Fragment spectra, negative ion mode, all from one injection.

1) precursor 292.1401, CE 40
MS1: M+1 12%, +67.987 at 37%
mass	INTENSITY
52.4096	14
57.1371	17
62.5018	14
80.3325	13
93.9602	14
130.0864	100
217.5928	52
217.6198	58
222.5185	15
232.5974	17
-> Ion formula C12H22NO7-; adduct and structure open. A better scan would help confirm this. Much of the strong signal is not assigned to this ion. RT 4.5 min.

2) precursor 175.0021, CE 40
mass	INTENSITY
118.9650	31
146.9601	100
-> Reads as inorganic or metal-containing ion. The spectrum may be mixed. RT 4.5 min.

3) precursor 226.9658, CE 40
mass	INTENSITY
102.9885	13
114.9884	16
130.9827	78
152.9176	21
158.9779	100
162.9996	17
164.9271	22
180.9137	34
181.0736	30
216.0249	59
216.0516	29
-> Reads as inorganic or metal-containing ion. The spectrum may be mixed. RT 4.5 min.

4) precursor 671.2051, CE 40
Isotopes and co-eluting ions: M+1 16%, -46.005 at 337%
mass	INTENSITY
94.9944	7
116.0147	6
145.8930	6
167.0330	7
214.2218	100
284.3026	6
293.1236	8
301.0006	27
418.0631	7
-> Best ion formula, uncertain: C26H39O20-. Another ion of the same compound would help confirm this. Much of the strong signal is not assigned to this ion. RT 4.5 min.

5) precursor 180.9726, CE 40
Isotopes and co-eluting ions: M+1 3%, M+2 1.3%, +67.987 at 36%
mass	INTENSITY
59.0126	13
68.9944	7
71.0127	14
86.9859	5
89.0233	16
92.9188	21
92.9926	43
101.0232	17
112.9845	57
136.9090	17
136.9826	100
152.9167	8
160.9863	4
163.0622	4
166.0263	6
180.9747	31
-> Reads as inorganic or metal-containing ion. RT 4.5 min.

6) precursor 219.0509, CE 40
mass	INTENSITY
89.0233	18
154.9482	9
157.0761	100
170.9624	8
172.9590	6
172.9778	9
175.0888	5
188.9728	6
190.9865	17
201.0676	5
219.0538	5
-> Best ion formula, uncertain: C8H11O7-. Another ion of the same compound would help confirm this. Much of the strong signal is not assigned to this ion. The spectrum may be mixed. RT 4.5 min.

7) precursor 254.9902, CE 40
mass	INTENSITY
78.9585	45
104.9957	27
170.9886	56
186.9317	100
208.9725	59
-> Reads as inorganic or metal-containing ion. The spectrum may be mixed. RT 4.5 min.

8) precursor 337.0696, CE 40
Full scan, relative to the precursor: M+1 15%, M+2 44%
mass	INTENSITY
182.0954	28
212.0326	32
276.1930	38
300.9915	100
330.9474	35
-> Best ion formula, uncertain: C13H18ClO8-. Another ion of the same compound would help confirm this. Much of the strong signal is not assigned to this ion. RT 4.5 min.

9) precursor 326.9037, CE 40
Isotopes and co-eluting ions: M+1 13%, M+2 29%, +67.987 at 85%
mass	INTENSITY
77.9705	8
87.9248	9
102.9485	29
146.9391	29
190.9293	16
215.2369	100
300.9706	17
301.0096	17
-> Reads as inorganic or metal-containing ion. A better scan would help confirm this. RT 4.5 min.

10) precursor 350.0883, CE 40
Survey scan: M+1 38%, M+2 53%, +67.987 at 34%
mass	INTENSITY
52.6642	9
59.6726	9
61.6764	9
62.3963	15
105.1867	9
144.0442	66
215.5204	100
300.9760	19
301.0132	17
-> Best ion formula, uncertain: C16H16NO8-. A better scan would help confirm this. Much of the strong signal is not assigned to this ion. RT 4.5 min.

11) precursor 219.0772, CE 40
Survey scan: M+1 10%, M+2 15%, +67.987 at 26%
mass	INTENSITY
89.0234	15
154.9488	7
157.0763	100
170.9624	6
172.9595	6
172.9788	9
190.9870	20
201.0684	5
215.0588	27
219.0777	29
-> Formula candidates: C11H11N2O3- (score 0.90, explains 30%). The first would be C11H12N2O3 as [M-H]-. Assuming C11H11N2O3-: peaks explained: 157.0763 C10H9N2-, 89.0234 C3H5O3-. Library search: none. RT 4.5 min.

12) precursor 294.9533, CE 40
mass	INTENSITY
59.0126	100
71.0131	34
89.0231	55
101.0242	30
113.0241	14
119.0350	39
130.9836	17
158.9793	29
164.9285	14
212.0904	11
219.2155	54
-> Formula: undetermined. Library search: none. The spectrum may be mixed. RT 4.5 min.

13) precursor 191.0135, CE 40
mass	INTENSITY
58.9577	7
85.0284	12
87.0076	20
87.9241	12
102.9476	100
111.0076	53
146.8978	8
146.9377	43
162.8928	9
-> Formula: undetermined. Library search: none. The spectrum may be mixed. RT 4.5 min.

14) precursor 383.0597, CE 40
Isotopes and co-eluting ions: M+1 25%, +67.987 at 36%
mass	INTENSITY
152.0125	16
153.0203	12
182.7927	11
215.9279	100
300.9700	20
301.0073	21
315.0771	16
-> Best ion formula, uncertain: C14H16NaO11-. Another ion of the same compound would help confirm this. Much of the strong signal is not assigned to this ion. RT 4.5 min.

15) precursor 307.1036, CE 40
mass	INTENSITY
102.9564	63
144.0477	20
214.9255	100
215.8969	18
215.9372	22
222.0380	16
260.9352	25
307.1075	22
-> Best ion formula, uncertain: C12H19O9-. Another ion of the same compound would help confirm this. Much of the strong signal is not assigned to this ion. The spectrum may be mixed. RT 4.5 min.

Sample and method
Organism: Triticum aestivum
MS platform: Thermo Q Exactive HF-X Orbitrap
Study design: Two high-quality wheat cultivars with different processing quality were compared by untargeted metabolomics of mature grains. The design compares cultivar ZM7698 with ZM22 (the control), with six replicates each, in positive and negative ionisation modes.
Material: grain
Strain: Zhoumai 22
Method: negative polarity, C18
Extract: 80% methanol
Run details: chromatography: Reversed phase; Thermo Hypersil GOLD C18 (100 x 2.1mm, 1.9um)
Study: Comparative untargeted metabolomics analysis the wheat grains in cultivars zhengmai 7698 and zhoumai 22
